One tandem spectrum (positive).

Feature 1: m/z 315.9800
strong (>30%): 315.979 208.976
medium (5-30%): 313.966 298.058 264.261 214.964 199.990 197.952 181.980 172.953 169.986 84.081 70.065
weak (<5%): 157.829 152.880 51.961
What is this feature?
Reads as inorganic or metal-containing ion. (p = 0.65). Elutes at 0.4 min.

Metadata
Sample origin: Mus musculus
Instrument: Q Exactive
This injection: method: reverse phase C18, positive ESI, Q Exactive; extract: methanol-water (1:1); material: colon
Study: ABX 3D Mouse Plates 1-16
MassIVE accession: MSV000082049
